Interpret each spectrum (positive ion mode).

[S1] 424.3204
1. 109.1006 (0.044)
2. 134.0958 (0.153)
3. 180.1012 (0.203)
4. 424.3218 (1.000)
Composition C23H47NNaO2S+; not identified further. Another ion of the same compound would help confirm this. RT = 14.4 min

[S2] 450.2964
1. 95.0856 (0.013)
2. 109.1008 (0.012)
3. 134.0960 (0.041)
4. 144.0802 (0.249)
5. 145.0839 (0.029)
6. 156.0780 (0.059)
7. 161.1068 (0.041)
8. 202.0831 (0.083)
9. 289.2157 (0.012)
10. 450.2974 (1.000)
Best ion formula, uncertain: C27H41NNaO3+. Another ion of the same compound would help confirm this. RT = 15.2 min

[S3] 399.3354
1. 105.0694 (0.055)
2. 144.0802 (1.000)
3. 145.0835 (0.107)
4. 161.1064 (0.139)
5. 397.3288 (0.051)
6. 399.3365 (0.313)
Tentatively N-Palmitoyltryptamine, CCCCCCCCCCCCCCCC(=O)NCCc1c[nH]c2ccccc12 or a related isomer (C26H42N2O, [M+H]+). Class: Indoles and derivatives. RT = 15.7 min.
Structure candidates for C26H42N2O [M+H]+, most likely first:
- 0.53 N-Palmitoyltryptamine, CCCCCCCCCCCCCCCC(=O)NCCc1c[nH]c2ccccc12
- 0.47 not listed

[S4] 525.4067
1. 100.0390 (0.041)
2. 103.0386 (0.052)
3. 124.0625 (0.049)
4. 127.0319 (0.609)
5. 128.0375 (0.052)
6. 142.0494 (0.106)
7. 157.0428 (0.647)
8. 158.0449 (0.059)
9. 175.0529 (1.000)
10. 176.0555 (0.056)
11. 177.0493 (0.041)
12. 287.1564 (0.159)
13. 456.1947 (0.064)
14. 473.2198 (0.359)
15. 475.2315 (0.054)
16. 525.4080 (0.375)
Fragments with one fitting formula: 142.0494 C6H8NO3+, 103.0386 C4H7O3+. No confident formula. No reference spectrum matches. RT = 16.0 min

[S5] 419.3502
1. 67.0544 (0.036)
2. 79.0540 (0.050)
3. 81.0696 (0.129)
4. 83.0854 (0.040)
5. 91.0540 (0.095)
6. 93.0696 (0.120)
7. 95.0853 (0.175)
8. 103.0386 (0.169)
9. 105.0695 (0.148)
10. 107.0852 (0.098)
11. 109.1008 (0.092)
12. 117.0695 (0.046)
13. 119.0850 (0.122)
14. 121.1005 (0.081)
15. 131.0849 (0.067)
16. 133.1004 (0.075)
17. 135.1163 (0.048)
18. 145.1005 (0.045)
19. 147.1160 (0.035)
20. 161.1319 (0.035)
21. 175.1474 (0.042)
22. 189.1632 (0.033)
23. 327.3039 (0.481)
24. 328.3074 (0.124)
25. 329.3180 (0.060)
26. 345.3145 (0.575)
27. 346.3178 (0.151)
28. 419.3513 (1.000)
Best ion formula, uncertain: C27H47O3+. RT = 15.7 min

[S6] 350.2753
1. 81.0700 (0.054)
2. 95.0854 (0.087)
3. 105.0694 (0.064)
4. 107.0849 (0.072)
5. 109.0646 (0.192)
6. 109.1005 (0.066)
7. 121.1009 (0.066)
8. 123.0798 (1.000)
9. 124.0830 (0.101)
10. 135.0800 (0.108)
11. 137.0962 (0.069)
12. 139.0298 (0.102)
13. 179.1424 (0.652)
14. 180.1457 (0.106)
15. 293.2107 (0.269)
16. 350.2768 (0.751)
Likely formula C22H36O3 ([M+H]+, ion C22H37O3+). The selected precursor is its M+1 isotope peak. RT = 14.6 min

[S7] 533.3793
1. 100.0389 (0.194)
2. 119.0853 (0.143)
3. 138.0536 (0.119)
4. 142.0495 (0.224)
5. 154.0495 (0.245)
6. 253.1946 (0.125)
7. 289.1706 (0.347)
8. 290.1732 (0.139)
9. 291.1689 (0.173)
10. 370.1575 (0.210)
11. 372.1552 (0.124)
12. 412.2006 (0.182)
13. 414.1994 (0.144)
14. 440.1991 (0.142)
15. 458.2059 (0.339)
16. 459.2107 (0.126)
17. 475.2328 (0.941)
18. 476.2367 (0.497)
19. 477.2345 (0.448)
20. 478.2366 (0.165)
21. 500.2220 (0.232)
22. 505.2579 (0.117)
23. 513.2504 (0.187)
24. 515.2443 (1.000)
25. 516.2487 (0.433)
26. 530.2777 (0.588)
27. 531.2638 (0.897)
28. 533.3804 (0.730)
Fragments with one fitting formula: 154.0495 C7H8NO3+, 142.0495 C6H8NO3+, 119.0853 C9H11+, 100.0389 C4H6NO2+. No confident formula. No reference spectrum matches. RT = 15.1 min

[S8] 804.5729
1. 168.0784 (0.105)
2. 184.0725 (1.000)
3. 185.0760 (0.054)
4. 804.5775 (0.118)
Best ion formula, uncertain: C43H83NO10P+. RT = 16.3 min

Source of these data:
Organism or sample type: Callyspongia (sponge)
Study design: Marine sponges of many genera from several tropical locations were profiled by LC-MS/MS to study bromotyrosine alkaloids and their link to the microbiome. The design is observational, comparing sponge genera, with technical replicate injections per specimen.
Sample: extract: dichloromethane-methanol (1:1); setting: Solomon Islands; method: C18 reversed phase, positive ESI, Bruker ImpactII Qq-TOF; material: frozen sponge tissue
Study: Mass spec data for marine sponges of disparate phylogeny
Keywords: Marine sponge, Natural products
Accession: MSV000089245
